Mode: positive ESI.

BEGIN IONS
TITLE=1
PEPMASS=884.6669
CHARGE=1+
171.138 6 C10H19O2+
199.169 23 C12H23O2+
227.201 100 C14H27O2+
228.204 5
255.232 21 C16H31O2+
283.263 5 C18H35O2+
END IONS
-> Ion C46H94NO14+, likely [M+NH4]+ of C46H90O14; structure open. Confidence 0.95. RT = 558 s.
Candidates for C46H90O14 [M+NH4]+, with the chance of each: 0.30 CCCCCCCCCCCC(=O)OCCOCCOCCOCCOCCOCCOCCOCCOCCOCCOCCOC(=O)CCCCCCCCCCC | 0.08 CCCCCCCCCCCCCC(=O)OCCOCCOCCOCCOCCOCCOCCOCCOCCOCCOCCOC(=O)CCCCCCCCC (in silico) | 0.62 not listed

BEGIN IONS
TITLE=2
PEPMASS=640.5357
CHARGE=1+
57.034 4 C3H5O+
57.070 26 C4H9+
59.050 25 C3H7O+
71.086 26 C5H11+
73.065 8 C4H9O+
83.086 4 C6H11+
85.101 14 C6H13+
87.044 8 C4H7O2+
89.060 100
95.086 3
97.101 10 C7H13+
117.091 5 C6H13O2+
133.086 45
177.112 15
227.201 4
311.294 11 C20H39O2+
312.297 19
313.297 3
END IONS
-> Tentatively CCCCCCCCCCCCCCCCCCOCCOCCOCCOCCOCCOCCOCCOCCO or a related isomer (C34H70O9, [M+NH4]+). Likely class: Organooxygen compounds. Confidence 0.60. RT = 538 s.
Candidates for C34H70O9 [M+NH4]+, with the chance of each: 0.60 CCCCCCCCCCCCCCCCCCOCCOCCOCCOCCOCCOCCOCCOCCO | 0.40 not listed

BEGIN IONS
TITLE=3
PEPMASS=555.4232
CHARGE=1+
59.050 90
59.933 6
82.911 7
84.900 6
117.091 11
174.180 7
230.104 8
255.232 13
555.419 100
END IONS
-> Fragments with one fitting formula: 117.091 C6H13O2+, 59.050 C3H7O+. Formula candidates: C30H60NaO7+ (score 0.20, explains 56%); C32H59O7+ (score 0.10, explains 56%). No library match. RT = 552 s

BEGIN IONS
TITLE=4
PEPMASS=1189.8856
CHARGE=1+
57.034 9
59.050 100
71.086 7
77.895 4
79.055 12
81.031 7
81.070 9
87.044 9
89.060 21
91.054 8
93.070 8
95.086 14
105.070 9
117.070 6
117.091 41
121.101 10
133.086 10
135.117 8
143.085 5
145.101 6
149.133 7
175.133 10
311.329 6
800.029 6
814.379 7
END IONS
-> Fragments with one fitting formula: 149.133 C11H17+, 145.101 C11H13+, 143.085 C11H11+, 135.117 C10H15+, 121.101 C9H13+, 117.091 C6H13O2+, 117.070 C9H9+, 105.070 C8H9+, 95.086 C7H11+, 93.070 C7H9+, 91.054 C7H7+, 89.060 C4H9O2+, 87.044 C4H7O2+, 81.070 C6H9+, 79.055 C6H7+, 71.086 C5H11+, 59.050 C3H7O+, 57.034 C3H5O+. Possible markers: 89.060 (polyethylene glycol unit). Formula: undetermined. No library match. RT = 548 s

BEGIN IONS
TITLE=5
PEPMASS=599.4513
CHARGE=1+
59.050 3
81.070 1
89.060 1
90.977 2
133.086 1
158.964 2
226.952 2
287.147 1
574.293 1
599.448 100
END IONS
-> Ion formula probably C32H64NaO8+. This scan alone may not settle the call. RT = 549 s

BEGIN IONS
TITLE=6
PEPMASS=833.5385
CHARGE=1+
57.034 13 C3H5O+
57.070 10 C4H9+
59.050 100 C3H7O+
67.055 12 C5H7+
71.086 7 C5H11+
73.874 5
79.054 6 C6H7+
81.031 12
81.070 24 C6H9+
87.044 19 C4H7O2+
89.060 76 C4H9O2+
91.054 11 C7H7+
93.070 7 C7H9+
95.086 12 C7H11+
101.059 13 C5H9O2+
109.101 7 C8H13+
117.091 23 C6H13O2+
133.086 29
177.112 13 C8H17O4+
447.337 7 C30H48K+
448.351 7
752.719 6
833.527 7
END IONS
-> Ion C42H82KO13+, likely [M+K]+ of C42H82O13; structure open. This ion alone may not settle the call. Confidence 0.83. RT = 538 s

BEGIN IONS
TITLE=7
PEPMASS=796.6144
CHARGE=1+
171.138 4 C10H19O2+
199.169 18 C12H23O2+
227.201 100 C14H27O2+
228.204 4
255.232 16 C16H31O2+
283.263 3
END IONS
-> Tentatively CCCCCCCCCCCC(=O)OCCOCCOCCOCCOCCOCCOCCOCCOCCOC(=O)CCCCCCCCCCC or a related isomer (C42H82O12, [M+NH4]+). Confidence 0.59. RT = 562 s.
Candidates for C42H82O12 [M+NH4]+, with the chance of each: 0.59 CCCCCCCCCCCC(=O)OCCOCCOCCOCCOCCOCCOCCOCCOCCOC(=O)CCCCCCCCCCC | 0.03 CCCCCCCCCCCCCC(=O)OCCOCCOCCOCCOCCOCCOCCOCCOCCOC(=O)CCCCCCCCC (in silico) | 0.38 not listed

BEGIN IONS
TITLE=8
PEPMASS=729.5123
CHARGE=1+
57.034 1 C3H5O+
57.070 2 C4H9+
59.050 12 C3H7O+
71.086 1 C5H11+
73.065 1 C4H9O+
81.031 1 C3H6NaO+
87.044 3 C4H7O2+
89.060 10
101.060 5 C5H9O2+
107.085 1 C8H11+
117.091 5 C6H13O2+
121.101 1 C9H13+
133.086 2
136.874 1
175.133 1 C9H19O3+
311.295 1 C20H39O2+
315.263 1
339.328 3
340.329 4
341.333 3
540.977 1
729.513 100 precursor
END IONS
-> Ion C38H74NaO11+, likely [M+Na]+ of C38H74O11; structure open. This ion alone may not settle the call. Confidence 0.86. RT = 544 s

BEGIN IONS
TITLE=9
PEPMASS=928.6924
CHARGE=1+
57.070 3
171.138 7 C10H19O2+
199.169 26 C12H23O2+
227.201 100 C14H27O2+
228.204 5
255.232 23 C16H31O2+
283.263 5 C18H35O2+
END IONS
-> Tentatively CCCCCCCCCCCC(=O)OCCOCCOCCOCCOCCOCCOCCOCCOCCOCCOCCOCCOC(=O)CCCCCCCCCCC or a related isomer (C48H94O15, [M+NH4]+). Likely class: Glycerolipids. Confidence 0.54. RT = 556 s.
Candidates for C48H94O15 [M+NH4]+, with the chance of each: 0.54 CCCCCCCCCCCC(=O)OCCOCCOCCOCCOCCOCCOCCOCCOCCOCCOCCOCCOC(=O)CCCCCCCCCCC | 0.05 CCCCCCCCCCCCCC(=O)OCCOCCOCCOCCOCCOCCOCCOCCOCCOCCOCCOCCOC(=O)CCCCCCCCC (in silico) | 0.41 not listed

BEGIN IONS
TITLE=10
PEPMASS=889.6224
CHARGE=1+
57.070 7 C4H9+
59.050 100 C3H7O+
67.055 8 C5H7+
85.101 8 C6H13+
87.044 6 C4H7O2+
89.060 27 C4H9O2+
95.086 9 C7H11+
100.076 5
101.059 7 C5H9O2+
115.111 8 C7H15O+
117.091 24 C6H13O2+
133.086 6
173.154 7 C10H21O2+
175.018 5
182.111 6
194.177 6
227.201 23 C14H27O2+
228.204 10
229.207 7
602.684 6
889.624 92 precursor
END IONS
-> Tentatively CCCCCCCCCCCC(=O)OCCOCCOCCOCCOCCOCCOCCOCCOCCOCCOCCOC(=O)CCCCCCCCCCC or a related isomer (C46H90O14, [M+Na]+). Likely class: Glycerolipids. This scan alone may not settle the call. Confidence 0.62. RT = 555 s.
Candidates for C46H90O14 [M+Na]+, with the chance of each: 0.62 CCCCCCCCCCCC(=O)OCCOCCOCCOCCOCCOCCOCCOCCOCCOCCOCCOC(=O)CCCCCCCCCCC | 0.38 not listed

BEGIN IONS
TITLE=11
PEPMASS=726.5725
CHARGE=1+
89.060 16
133.086 10
143.107 5 C8H15O2+
339.326 100 C22H43O2+
340.330 9
END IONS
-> Ion C38H80NO11+, likely [M+NH4]+ of C38H76O11; structure open. Confidence 0.75. RT = 547 s.
Candidates for C38H76O11 [M+NH4]+, with the chance of each: 0.23 CCCCCCCCC=CCCCCCCCCOCCOCCOCCOCCOCCOCCOCCOCCOCCOCCO | 0.11 CCCCCCCCCCCCCCCCCCCC(=O)OCCOCCOCCOCCOCCOCCOCCOCCOCCO (in silico) | 0.66 not listed

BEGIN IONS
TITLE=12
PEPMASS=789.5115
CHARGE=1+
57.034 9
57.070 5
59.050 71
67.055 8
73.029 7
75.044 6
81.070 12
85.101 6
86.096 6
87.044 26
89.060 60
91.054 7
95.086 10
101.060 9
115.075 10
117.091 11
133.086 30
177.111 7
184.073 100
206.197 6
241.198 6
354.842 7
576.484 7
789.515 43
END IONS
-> Fragments with one fitting formula: 95.086 C7H11+, 91.054 C7H7+, 89.060 C4H9O2+, 87.044 C4H7O2+, 86.096 C5H12N+, 85.101 C6H13+, 81.070 C6H9+, 75.044 C3H7O2+, 73.029 C3H5O2+, 67.055 C5H7+, 59.050 C3H7O+, 57.070 C4H9+, 57.034 C3H5O+. Possible markers: 89.060 (polyethylene glycol unit). Formula: undetermined. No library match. RT = 541 s

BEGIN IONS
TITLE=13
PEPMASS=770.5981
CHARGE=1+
89.060 18 C4H9O2+
133.086 11
339.326 100 C22H43O2+
340.329 8
END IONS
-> Ion C40H84NO12+, likely [M+NH4]+ of C40H80O12; structure open. Confidence 0.85. RT = 545 s.
Candidates for C40H80O12 [M+NH4]+, with the chance of each: 0.14 CCCCCCCCCCCCCCCCCCCC(=O)OCCOCCOCCOCCOCCOCCOCCOCCOCCOCCO (in silico) | 0.03 CCCCCCCCC=CCCCCCCCCOCCOCCOCCOCCOCCOCCOCCOCCOCCOCCOCCO (in silico) | 0.83 not listed

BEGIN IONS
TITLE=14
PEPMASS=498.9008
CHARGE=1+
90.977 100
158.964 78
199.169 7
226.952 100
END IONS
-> Probably not a sample metabolite as such: salt cluster ion, C7H3O10F6Na6+. Confidence 0.96. RT = 552 s

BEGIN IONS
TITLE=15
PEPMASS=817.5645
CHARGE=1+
57.034 2 C3H5O+
57.070 4 C4H9+
59.050 23 C3H7O+
67.054 1 C5H7+
71.086 4 C5H11+
73.065 1
81.031 1 C3H6NaO+
81.070 1 C6H9+
87.044 3 C4H7O2+
89.060 8 C4H9O2+
95.085 1 C7H11+
109.101 1
115.075 1 C6H11O2+
115.112 1 C7H15O+
117.091 4 C6H13O2+
119.086 1
131.071 1 C6H11O3+
133.086 4
171.138 3 C10H19O2+
172.142 1
173.154 1 C10H21O2+
255.232 1 C16H31O2+
256.235 3
257.240 1
589.356 2 C28H54NaO11+
734.399 1
807.864 1
817.566 100 precursor
END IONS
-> Tentatively CCCCCCCCCCCC(=O)OCCOCCOCCOCCOCCOCCOCCOCCOCCOCCOC(=O)CCCCCCCCC or a related isomer (C42H82O13, [M+Na]+). This scan alone may not settle the call. Confidence 0.59. RT = 538 s.
Candidates for C42H82O13 [M+Na]+, with the chance of each: 0.59 CCCCCCCCCCCC(=O)OCCOCCOCCOCCOCCOCCOCCOCCOCCOCCOC(=O)CCCCCCCCC | 0.41 not listed

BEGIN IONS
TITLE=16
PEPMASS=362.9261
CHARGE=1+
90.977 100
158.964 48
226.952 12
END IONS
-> Probably not a sample metabolite as such: salt cluster ion, C5H5O10Na6+. Confidence 0.94. RT = 561 s

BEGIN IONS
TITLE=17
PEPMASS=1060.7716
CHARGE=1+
57.070 3
89.060 6 C4H9O2+
199.169 30 C12H23O2+
227.201 100 C14H27O2+
228.205 5
255.232 27 C16H31O2+
END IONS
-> Ion C54H110NO18+, likely [M+NH4]+ of C54H106O18; structure open. Confidence 0.75. RT = 550 s.
Candidates for C54H106O18 [M+NH4]+, with the chance of each: 0.12 CCCCCCCCCCCC(=O)OCCOCCOCCOCCOCCOCCOCCOCCOCCOCCOCCOCCOCCOCCOCCOC(=O)CCCCCCCCCCC (in silico) | 0.05 CCCCCCCCCCCCCC(=O)OCCOCCOCCOCCOCCOCCOCCOCCOCCOCCOCCOCCOCCOCCOCCOC(=O)CCCCCCCCC (in silico) | 0.83 not listed

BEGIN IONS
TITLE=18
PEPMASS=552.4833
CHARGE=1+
57.070 9 C4H9+
61.083 8
71.086 14 C5H11+
85.101 11 C6H13+
89.060 100
92.949 10
133.086 44
227.200 13 C14H27O2+
305.169 10
312.299 21
430.330 11
431.466 10
END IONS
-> Ion C30H66NO7+, likely [M+NH4]+ of C30H62O7; structure open. Likely class: Organooxygen compounds. Confidence 0.79. RT = 541 s.
Candidates for C30H62O7 [M+NH4]+, with the chance of each: 0.51 CCCCCCCCCCCCCCCCCCOCCOCCOCCOCCOCCOCCO | 0.49 not listed

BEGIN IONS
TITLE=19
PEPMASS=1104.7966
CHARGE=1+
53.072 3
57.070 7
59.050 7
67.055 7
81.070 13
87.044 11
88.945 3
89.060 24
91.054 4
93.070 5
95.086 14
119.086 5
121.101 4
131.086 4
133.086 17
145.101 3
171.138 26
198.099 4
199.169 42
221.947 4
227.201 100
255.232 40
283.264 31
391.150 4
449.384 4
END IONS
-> Fragments with one fitting formula: 171.138 C10H19O2+, 95.086 C7H11+, 89.060 C4H9O2+, 87.044 C4H7O2+, 81.070 C6H9+, 67.055 C5H7+, 59.050 C3H7O+, 57.070 C4H9+. Possible markers: 89.060 (polyethylene glycol unit). Formula: undetermined. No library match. RT = 549 s

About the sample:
Species: Homo sapiens
MS platform: Q Exactive
Study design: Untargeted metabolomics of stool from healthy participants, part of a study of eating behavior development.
Material: stool
Clinical group: healthy
Extract: ethanol-water (9:1)
Method: C18 RP-UHPLC, Q Exactive, positive mode
Study: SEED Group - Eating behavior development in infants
